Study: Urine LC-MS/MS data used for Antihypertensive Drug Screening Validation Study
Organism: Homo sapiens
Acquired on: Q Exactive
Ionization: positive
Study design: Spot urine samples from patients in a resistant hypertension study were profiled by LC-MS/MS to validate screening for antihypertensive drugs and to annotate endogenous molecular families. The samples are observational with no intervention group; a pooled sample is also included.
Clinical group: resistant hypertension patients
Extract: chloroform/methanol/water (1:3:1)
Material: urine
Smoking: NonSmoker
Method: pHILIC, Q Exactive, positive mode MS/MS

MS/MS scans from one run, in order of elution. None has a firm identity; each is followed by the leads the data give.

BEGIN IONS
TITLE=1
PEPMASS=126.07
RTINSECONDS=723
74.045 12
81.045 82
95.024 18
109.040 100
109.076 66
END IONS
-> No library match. No formula scored well.

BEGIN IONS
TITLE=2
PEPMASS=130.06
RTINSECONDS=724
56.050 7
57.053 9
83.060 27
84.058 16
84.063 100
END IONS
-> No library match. No formula scored well. Fragments with one fitting formula: 83.060 C4H7N2+, 56.050 C3H6N+.

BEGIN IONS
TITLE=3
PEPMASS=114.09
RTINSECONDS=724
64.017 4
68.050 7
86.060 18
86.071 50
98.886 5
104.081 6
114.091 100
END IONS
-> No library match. No formula scored well. Fragments with one fitting formula: 86.071 C3H8N3+, 86.060 C4H8NO+, 68.050 C4H6N+.

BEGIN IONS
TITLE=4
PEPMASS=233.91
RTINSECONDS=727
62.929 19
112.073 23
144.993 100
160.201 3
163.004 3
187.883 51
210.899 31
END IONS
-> Reads as inorganic or metal-containing ion. (p = 0.80)

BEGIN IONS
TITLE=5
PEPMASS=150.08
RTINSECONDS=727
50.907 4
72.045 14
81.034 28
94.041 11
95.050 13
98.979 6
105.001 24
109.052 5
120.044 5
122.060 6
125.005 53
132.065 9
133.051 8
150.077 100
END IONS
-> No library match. No formula scored well. Fragments with one fitting formula: 122.060 C7H8NO+, 120.044 C7H6NO+, 95.050 C6H7O+, 81.034 C5H5O+.

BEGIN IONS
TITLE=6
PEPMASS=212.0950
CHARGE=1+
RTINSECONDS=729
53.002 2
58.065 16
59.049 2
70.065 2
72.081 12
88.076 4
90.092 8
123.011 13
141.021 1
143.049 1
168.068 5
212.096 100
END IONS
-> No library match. No formula scored well. Fragments with one fitting formula: 90.092 C4H12NO+, 88.076 C4H10NO+, 72.081 C4H10N+, 70.065 C4H8N+, 59.049 C3H7O+, 58.065 C3H8N+.

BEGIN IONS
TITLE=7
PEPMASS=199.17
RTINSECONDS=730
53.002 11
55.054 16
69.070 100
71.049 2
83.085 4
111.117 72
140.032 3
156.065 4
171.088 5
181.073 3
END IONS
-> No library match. No formula scored well. Fragments with one fitting formula: 111.117 C8H15+, 69.070 C5H9+, 55.054 C4H7+.

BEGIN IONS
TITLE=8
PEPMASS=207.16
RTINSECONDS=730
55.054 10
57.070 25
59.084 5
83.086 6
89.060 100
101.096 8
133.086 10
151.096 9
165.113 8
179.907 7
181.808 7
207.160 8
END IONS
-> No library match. No formula scored well. Fragments with one fitting formula: 165.113 C8H13N4+, 133.086 C6H13O3+, 89.060 C4H9O2+, 57.070 C4H9+.

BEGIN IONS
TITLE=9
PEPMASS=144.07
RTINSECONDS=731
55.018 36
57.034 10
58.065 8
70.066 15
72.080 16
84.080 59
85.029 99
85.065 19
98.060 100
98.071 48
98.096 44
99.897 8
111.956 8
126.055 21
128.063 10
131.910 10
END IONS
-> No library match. No formula scored well. Fragments with one fitting formula: 98.096 C6H12N+, 84.080 C5H10N+, 72.080 C4H10N+, 70.066 C4H8N+.

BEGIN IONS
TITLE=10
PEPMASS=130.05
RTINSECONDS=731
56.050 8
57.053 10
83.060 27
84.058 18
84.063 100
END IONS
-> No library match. No formula scored well. Fragments with one fitting formula: 56.050 C3H6N+.

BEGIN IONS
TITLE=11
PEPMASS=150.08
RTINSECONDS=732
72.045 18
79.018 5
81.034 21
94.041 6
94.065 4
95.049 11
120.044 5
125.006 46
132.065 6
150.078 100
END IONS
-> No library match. No formula scored well. Fragments with one fitting formula: 120.044 C7H6NO+, 95.049 C6H7O+, 94.065 C6H8N+, 81.034 C5H5O+, 79.018 C5H3O+.

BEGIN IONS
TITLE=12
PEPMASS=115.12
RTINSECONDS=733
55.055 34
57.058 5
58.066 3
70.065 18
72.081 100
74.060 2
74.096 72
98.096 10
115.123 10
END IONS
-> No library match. No formula scored well.

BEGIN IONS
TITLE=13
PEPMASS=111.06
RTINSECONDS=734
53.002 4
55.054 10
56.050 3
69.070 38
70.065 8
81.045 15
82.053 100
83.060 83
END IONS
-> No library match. No formula scored well.

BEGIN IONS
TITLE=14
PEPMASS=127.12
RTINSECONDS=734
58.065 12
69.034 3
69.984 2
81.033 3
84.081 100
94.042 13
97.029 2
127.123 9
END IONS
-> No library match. No formula scored well.

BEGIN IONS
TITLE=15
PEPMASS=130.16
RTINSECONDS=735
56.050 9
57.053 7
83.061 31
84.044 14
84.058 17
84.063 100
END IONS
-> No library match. No formula scored well.

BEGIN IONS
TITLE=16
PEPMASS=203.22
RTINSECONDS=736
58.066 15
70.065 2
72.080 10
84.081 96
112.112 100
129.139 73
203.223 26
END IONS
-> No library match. No formula scored well.

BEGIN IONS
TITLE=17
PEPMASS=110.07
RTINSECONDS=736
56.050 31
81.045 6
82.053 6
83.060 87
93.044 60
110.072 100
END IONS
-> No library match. No formula scored well. Fragments with one fitting formula: 93.044 C5H5N2+, 83.060 C4H7N2+, 81.045 C4H5N2+, 56.050 C3H6N+.

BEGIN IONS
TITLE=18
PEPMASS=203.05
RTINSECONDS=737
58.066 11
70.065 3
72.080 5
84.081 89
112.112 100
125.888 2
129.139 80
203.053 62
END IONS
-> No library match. No formula scored well. Fragments with one fitting formula: 84.081 C5H10N+, 72.080 C4H10N+, 58.066 C3H8N+.

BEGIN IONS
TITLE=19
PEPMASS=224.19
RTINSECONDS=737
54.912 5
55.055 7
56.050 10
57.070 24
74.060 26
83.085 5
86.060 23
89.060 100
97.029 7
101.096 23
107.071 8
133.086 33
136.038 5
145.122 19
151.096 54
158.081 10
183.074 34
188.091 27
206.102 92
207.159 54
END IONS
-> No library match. No formula scored well.
